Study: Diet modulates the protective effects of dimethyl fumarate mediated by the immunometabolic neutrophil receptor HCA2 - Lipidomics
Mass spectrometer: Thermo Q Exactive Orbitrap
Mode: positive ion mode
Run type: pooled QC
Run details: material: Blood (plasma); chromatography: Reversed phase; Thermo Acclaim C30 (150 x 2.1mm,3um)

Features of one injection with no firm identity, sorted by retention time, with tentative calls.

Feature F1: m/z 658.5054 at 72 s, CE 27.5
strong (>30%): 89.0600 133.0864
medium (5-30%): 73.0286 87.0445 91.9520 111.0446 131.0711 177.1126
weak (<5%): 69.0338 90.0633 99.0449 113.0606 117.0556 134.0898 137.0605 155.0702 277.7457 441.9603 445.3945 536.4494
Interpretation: C33H72NO11+; most likely C33H68O11 as [M+NH4]+. No structure assigned.
Possible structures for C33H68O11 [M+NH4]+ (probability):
- 0.22 C13-Alcohol-10-ethoxylate, CCCCCCCCCCCCCOCCOCCOCCOCCOCCOCCOCCOCCOCCOCCO
- 0.20 CCCCCCCCCCCC(C)OCCOCCOCCOCCOCCOCCOCCOCCOCCOCCO
- 0.05 CC(C)CCCCCCCCCCOCCOCCOCCOCCOCCOCCOCCOCCOCCOCCO
- 0.53 something else
Annotated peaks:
- 69.0338 C4H5O+
- 73.0286 C3H5O2+
- 87.0445 C4H7O2+
- 89.0600 C4H9O2+
- 111.0446 C6H7O2+
- 131.0711 C6H11O3+
- 133.0864 C6H13O3+
- 137.0605 C8H9O2+
- 155.0702 C8H11O3+
- 177.1126 C8H17O4+

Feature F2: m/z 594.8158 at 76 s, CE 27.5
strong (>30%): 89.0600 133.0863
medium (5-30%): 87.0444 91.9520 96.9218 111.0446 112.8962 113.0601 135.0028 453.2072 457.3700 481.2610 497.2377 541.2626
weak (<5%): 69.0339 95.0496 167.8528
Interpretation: Small ions: 89.0600 C4H9O2+, 87.0444 C4H7O2+. The spectrum may be mixed.

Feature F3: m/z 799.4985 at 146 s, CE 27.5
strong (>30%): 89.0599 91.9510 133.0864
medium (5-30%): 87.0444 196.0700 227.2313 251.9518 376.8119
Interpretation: Small ions: 89.0599 C4H9O2+, 87.0444 C4H7O2+. The spectrum may be mixed.

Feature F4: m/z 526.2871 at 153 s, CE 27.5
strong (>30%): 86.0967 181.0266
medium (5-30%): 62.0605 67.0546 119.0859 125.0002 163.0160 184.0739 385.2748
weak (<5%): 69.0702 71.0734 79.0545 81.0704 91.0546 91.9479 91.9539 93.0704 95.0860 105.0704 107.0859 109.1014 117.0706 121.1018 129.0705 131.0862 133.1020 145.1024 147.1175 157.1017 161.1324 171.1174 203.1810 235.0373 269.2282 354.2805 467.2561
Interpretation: Ion formula probably C27H45NO7P+. Class: Glycerophospholipids. The spectrum may be mixed.
Annotated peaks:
- 62.0605 C2H8NO+
- 67.0546 C5H7+
- 79.0545 C6H7+
- 81.0704 C6H9+
- 86.0967 C5H12N+
- 91.0546 C7H7+
- 95.0860 C7H11+
- 105.0704 C8H9+
- 119.0859 C9H11+
- 125.0002 C2H6O4P+
- 163.0160 C5H8O4P+
- 181.0266 C5H10O5P+
- 184.0739 C5H15NO4P+
- 235.0373 C8H12O6P+
- 385.2748 C25H37O3+

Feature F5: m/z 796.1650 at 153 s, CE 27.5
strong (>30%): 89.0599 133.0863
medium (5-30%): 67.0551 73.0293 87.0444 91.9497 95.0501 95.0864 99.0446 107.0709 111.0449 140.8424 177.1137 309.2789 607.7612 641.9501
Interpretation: Small ions: 107.0709 C4H11O3+, 95.0864 C7H11+, 95.0501 C6H7O+, 89.0599 C4H9O2+, 87.0444 C4H7O2+, 73.0293 C3H5O2+, 67.0551 C5H7+.

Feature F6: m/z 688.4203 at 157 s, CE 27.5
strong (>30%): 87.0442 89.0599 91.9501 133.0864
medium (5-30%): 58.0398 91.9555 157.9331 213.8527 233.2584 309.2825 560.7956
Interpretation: Small ions: 89.0599 C4H9O2+, 87.0442 C4H7O2+.

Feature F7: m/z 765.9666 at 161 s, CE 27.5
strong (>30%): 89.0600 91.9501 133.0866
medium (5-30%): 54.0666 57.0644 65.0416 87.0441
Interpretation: Small ions: 89.0600 C4H9O2+, 87.0441 C4H7O2+.

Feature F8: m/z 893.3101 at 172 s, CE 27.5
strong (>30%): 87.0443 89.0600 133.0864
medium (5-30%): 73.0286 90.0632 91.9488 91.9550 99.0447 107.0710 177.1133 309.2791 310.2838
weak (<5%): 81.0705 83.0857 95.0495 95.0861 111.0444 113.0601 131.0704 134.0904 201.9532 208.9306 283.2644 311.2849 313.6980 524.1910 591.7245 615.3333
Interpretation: Small ions: 107.0710 C4H11O3+, 89.0600 C4H9O2+, 87.0443 C4H7O2+, 73.0286 C3H5O2+.

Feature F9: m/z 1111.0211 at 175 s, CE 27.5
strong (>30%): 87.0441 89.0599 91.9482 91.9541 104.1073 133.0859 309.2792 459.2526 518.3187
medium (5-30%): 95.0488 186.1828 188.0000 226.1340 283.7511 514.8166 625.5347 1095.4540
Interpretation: Small ions: 104.1073 C5H14NO+, 89.0599 C4H9O2+, 87.0441 C4H7O2+.

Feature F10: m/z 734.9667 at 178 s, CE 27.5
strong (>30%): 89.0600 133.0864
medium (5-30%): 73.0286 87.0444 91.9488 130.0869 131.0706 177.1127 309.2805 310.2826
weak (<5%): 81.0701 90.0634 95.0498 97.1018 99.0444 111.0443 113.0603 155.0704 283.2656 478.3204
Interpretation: Small ions: 89.0600 C4H9O2+, 87.0444 C4H7O2+, 73.0286 C3H5O2+.

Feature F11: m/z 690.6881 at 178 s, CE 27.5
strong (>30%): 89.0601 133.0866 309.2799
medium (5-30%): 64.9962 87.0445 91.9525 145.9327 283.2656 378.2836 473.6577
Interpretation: Small ions: 89.0601 C4H9O2+, 87.0445 C4H7O2+. The spectrum may be mixed.

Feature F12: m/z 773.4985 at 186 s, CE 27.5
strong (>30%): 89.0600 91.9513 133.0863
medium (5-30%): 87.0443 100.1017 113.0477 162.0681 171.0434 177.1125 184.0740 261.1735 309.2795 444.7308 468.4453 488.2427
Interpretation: Small ions: 89.0600 C4H9O2+, 87.0443 C4H7O2+.

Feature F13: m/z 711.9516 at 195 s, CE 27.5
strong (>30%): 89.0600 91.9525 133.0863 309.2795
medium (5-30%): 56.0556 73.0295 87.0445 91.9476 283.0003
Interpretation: Small ions: 89.0600 C4H9O2+, 87.0445 C4H7O2+, 73.0295 C3H5O2+. The spectrum may be mixed.

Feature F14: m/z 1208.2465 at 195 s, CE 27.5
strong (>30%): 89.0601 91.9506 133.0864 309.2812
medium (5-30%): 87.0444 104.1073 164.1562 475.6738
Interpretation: Small ions: 104.1073 C5H14NO+, 89.0601 C4H9O2+, 87.0444 C4H7O2+.

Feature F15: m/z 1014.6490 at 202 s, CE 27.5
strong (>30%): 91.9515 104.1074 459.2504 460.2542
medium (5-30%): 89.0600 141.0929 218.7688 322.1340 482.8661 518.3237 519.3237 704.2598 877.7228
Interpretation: Ion formula probably C48H100N2NaO14P2+. The selected precursor is its M+1 isotope peak.

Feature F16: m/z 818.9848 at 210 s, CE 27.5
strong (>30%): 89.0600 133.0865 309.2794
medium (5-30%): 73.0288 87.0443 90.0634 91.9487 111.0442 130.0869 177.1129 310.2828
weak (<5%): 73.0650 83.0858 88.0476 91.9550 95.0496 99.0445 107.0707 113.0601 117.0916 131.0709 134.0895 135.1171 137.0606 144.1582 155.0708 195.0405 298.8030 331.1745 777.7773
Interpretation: Small ions: 89.0600 C4H9O2+, 87.0443 C4H7O2+, 73.0288 C3H5O2+. The spectrum may be mixed.
